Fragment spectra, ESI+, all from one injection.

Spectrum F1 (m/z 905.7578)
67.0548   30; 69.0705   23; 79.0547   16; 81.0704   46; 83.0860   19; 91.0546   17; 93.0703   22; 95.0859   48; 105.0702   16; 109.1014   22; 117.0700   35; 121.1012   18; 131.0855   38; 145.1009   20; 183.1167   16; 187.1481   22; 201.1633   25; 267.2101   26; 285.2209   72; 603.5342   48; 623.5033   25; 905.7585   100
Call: Best ion formula, uncertain: C59H101O6+. Retention time: 899 s.
Assigned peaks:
  905.7585 C59H101O6+ (precursor)
  623.5033 C41H67O4+
  603.5342 C39H71O4+
  285.2209 C20H29O+
  187.1481 C14H19+
  183.1167 C14H15+
  145.1009 C11H13+
  131.0855 C10H11+
  121.1012 C9H13+
  117.0700 C9H9+
  109.1014 C8H13+
  105.0702 C8H9+
  95.0859 C7H11+
  93.0703 C7H9+
  91.0546 C7H7+
  83.0860 C6H11+
  81.0704 C6H9+
  79.0547 C6H7+
  69.0705 C5H9+
  67.0548 C5H7+

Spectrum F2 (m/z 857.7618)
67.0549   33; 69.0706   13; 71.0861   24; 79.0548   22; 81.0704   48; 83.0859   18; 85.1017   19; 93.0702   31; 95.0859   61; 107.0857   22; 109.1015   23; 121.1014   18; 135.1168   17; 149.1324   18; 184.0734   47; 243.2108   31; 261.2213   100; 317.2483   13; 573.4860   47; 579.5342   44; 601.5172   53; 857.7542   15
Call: Fragments with one fitting formula: 149.1324 C11H17+, 135.1168 C10H15+, 121.1014 C9H13+, 109.1015 C8H13+, 107.0857 C8H11+, 95.0859 C7H11+, 93.0702 C7H9+, 85.1017 C6H13+, 83.0859 C6H11+, 81.0704 C6H9+, 79.0548 C6H7+, 71.0861 C5H11+, 69.0706 C5H9+, 67.0549 C5H7+. Retention time: 907 s.

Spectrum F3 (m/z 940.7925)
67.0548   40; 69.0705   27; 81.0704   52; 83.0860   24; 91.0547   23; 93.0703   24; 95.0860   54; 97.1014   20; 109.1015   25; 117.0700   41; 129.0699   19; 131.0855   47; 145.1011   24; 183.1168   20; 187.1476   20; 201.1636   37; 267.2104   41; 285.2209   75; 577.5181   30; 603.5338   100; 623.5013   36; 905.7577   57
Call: Precursor loses H2O + NH3 to 905.7577. Fragments with one fitting formula: 145.1011 C11H13+, 131.0855 C10H11+, 129.0699 C10H9+, 117.0700 C9H9+, 109.1015 C8H13+, 97.1014 C7H13+, 95.0860 C7H11+, 93.0703 C7H9+, 91.0547 C7H7+, 83.0860 C6H11+, 81.0704 C6H9+, 69.0705 C5H9+, 67.0548 C5H7+. Commonly read as 91.0547 (benzyl or tropylium), though other structures fit. Retention time: 898 s.

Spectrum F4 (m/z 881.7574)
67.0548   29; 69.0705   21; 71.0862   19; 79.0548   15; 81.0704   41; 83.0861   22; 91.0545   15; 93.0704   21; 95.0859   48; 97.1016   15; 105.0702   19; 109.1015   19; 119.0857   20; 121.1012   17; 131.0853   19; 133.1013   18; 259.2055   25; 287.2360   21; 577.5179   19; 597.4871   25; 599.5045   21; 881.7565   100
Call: Fragments with one fitting formula: 133.1013 C10H13+, 131.0853 C10H11+, 121.1012 C9H13+, 119.0857 C9H11+, 109.1015 C8H13+, 105.0702 C8H9+, 97.1016 C7H13+, 95.0859 C7H11+, 93.0704 C7H9+, 91.0545 C7H7+, 83.0861 C6H11+, 81.0704 C6H9+, 79.0548 C6H7+, 71.0862 C5H11+, 69.0705 C5H9+, 67.0548 C5H7+. Commonly read as 91.0545 (benzyl or tropylium), though other structures fit. Retention time: 899 s.

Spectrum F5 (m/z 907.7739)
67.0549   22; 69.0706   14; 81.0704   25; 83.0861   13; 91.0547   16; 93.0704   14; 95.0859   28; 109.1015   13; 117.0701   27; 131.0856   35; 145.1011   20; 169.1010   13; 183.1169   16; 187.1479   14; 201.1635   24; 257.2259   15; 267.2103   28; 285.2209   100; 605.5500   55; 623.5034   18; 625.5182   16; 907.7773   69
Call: Best ion formula, uncertain: C59H103O6+. Retention time: 912 s.
Assigned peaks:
  907.7773 C59H103O6+ (precursor)
  625.5182 C41H69O4+
  623.5034 C41H67O4+
  605.5500 C39H73O4+
  285.2209 C20H29O+
  267.2103 C20H27+
  201.1635 C15H21+
  187.1479 C14H19+
  183.1169 C14H15+
  169.1010 C13H13+
  145.1011 C11H13+
  131.0856 C10H11+
  117.0701 C9H9+
  109.1015 C8H13+
  95.0859 C7H11+
  93.0704 C7H9+
  91.0547 C7H7+
  83.0861 C6H11+
  81.0704 C6H9+
  69.0706 C5H9+
  67.0549 C5H7+

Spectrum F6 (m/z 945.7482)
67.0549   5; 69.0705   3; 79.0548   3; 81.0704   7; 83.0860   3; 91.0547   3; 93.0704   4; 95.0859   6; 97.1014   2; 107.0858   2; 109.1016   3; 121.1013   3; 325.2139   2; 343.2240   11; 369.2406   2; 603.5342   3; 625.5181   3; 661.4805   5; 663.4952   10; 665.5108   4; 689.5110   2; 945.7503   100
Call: Fragments with one fitting formula: 121.1013 C9H13+, 109.1016 C8H13+, 107.0858 C8H11+, 97.1014 C7H13+, 95.0859 C7H11+, 93.0704 C7H9+, 91.0547 C7H7+, 83.0860 C6H11+, 81.0704 C6H9+, 79.0548 C6H7+, 69.0705 C5H9+, 67.0549 C5H7+. Commonly read as 91.0547 (benzyl or tropylium), though other structures fit. Retention time: 898 s.

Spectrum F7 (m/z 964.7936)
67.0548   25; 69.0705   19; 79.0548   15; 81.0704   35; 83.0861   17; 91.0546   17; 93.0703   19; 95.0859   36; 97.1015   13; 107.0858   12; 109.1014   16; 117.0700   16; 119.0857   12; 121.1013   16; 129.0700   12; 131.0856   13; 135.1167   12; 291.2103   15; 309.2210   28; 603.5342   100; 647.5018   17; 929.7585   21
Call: Precursor loses H2O + NH3 to 929.7585. Fragments with one fitting formula: 135.1167 C10H15+, 131.0856 C10H11+, 129.0700 C10H9+, 121.1013 C9H13+, 119.0857 C9H11+, 117.0700 C9H9+, 109.1014 C8H13+, 107.0858 C8H11+, 97.1015 C7H13+, 95.0859 C7H11+, 93.0703 C7H9+, 91.0546 C7H7+, 83.0861 C6H11+, 81.0704 C6H9+, 79.0548 C6H7+, 69.0705 C5H9+, 67.0548 C5H7+. Commonly read as 91.0546 (benzyl or tropylium), though other structures fit. Retention time: 895 s.

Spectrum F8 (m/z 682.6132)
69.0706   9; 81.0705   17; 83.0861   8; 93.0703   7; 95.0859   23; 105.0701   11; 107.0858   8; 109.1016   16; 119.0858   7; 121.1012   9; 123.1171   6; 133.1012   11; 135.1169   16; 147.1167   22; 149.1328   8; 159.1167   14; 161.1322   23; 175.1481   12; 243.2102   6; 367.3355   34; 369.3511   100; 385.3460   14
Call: Likely formula C45H76O3 ([M+NH4]+, ion C45H80NO3+). Estimated probability 0.74. Retention time: 904 s.
Assigned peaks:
  385.3460 C27H45O+
  369.3511 C27H45+
  367.3355 C27H43+
  175.1481 C13H19+
  161.1322 C12H17+
  159.1167 C12H15+
  149.1328 C11H17+
  147.1167 C11H15+
  135.1169 C10H15+
  133.1012 C10H13+
  123.1171 C9H15+
  121.1012 C9H13+
  119.0858 C9H11+
  109.1016 C8H13+
  107.0858 C8H11+
  105.0701 C8H9+
  95.0859 C7H11+
  93.0703 C7H9+
  83.0861 C6H11+
  81.0705 C6H9+
  69.0706 C5H9+

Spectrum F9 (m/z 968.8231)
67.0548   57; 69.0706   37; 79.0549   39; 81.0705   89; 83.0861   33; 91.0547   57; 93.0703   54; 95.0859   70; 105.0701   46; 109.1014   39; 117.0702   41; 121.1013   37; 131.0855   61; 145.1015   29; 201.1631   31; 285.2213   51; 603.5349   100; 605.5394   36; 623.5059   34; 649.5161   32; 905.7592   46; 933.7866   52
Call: Fragments with one fitting formula: 145.1015 C11H13+, 131.0855 C10H11+, 121.1013 C9H13+, 117.0702 C9H9+, 109.1014 C8H13+, 105.0701 C8H9+, 95.0859 C7H11+, 93.0703 C7H9+, 91.0547 C7H7+, 83.0861 C6H11+, 81.0705 C6H9+, 79.0549 C6H7+, 69.0706 C5H9+, 67.0548 C5H7+. Commonly read as 91.0547 (benzyl or tropylium), though other structures fit. Retention time: 899 s.

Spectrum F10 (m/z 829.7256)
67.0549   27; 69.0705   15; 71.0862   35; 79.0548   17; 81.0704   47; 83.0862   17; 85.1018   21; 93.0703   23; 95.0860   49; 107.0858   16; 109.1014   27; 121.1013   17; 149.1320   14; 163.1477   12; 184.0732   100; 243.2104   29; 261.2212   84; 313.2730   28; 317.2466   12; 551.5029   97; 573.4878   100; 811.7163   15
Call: Precursor loses H2O to 811.7163. Fragments with one fitting formula: 121.1013 C9H13+, 109.1014 C8H13+, 107.0858 C8H11+, 95.0860 C7H11+, 93.0703 C7H9+, 85.1018 C6H13+, 83.0862 C6H11+, 81.0704 C6H9+, 79.0548 C6H7+, 71.0862 C5H11+, 69.0705 C5H9+, 67.0549 C5H7+. Retention time: 896 s.

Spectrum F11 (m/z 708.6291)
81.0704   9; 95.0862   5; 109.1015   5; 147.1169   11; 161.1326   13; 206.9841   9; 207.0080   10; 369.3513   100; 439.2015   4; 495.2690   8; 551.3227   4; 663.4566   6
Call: Likely formula C47H78O3 ([M+NH4]+, ion C47H82NO3+). Estimated probability 0.84. Retention time: 917 s.
Assigned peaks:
  369.3513 C27H45+
  161.1326 C12H17+
  147.1169 C11H15+
  109.1015 C8H13+
  95.0862 C7H11+
  81.0704 C6H9+

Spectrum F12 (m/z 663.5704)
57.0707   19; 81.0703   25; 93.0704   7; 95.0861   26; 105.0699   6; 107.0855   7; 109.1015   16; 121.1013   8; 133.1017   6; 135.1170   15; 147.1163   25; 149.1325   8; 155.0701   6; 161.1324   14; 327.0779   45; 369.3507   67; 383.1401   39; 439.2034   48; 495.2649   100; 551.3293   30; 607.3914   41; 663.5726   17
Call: Best ion formula, uncertain: C45H75O3+. Retention time: 917 s.

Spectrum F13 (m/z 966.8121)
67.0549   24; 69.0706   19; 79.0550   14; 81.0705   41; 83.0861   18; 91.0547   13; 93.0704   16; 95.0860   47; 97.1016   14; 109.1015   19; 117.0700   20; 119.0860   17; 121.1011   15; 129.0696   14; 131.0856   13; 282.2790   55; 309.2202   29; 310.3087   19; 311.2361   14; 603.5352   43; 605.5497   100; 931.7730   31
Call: Fragments with one fitting formula: 131.0856 C10H11+, 129.0696 C10H9+, 121.1011 C9H13+, 119.0860 C9H11+, 117.0700 C9H9+, 109.1015 C8H13+, 97.1016 C7H13+, 95.0860 C7H11+, 93.0704 C7H9+, 91.0547 C7H7+, 83.0861 C6H11+, 81.0705 C6H9+, 79.0550 C6H7+, 69.0706 C5H9+, 67.0549 C5H7+. Retention time: 912 s.

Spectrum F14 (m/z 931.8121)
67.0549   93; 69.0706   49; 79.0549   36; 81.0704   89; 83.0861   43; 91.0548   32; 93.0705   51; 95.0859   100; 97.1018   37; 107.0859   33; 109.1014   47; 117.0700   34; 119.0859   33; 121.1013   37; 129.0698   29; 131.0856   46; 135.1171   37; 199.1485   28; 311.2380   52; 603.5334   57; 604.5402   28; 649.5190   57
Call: Fragments with one fitting formula: 135.1171 C10H15+, 131.0856 C10H11+, 129.0698 C10H9+, 121.1013 C9H13+, 119.0859 C9H11+, 117.0700 C9H9+, 109.1014 C8H13+, 107.0859 C8H11+, 97.1018 C7H13+, 95.0859 C7H11+, 93.0705 C7H9+, 91.0548 C7H7+, 83.0861 C6H11+, 81.0704 C6H9+, 79.0549 C6H7+, 69.0706 C5H9+, 67.0549 C5H7+. Commonly read as 91.0548 (benzyl or tropylium), though other structures fit. Retention time: 889 s.

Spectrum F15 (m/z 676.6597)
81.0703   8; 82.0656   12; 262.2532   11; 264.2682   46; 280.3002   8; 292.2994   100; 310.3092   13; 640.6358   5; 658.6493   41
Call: Tentatively the lipid Cer 44:2;O2 (C44H85NO3, [M+H]+). Estimated probability 0.66. Retention time: 893 s.
Assigned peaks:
  658.6493 C44H84NO2+ (H2O lost)
  292.2994 C20H38N+
  280.3002 C19H38N+
  264.2682 C18H34N+
  262.2532 C18H32N+
  82.0656 C5H8N+
  81.0703 C6H9+

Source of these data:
Source: Homo sapiens
Acquired on: Q-Exactive HF
Study design: Metabolomic and lipidomic profiling of samples from people taking part in intensive mindfulness training retreats. Samples were collected before and after the training to look for molecular changes linked to mindfulness.
Treatment: after mindfulness training
Time: after training
Dataset: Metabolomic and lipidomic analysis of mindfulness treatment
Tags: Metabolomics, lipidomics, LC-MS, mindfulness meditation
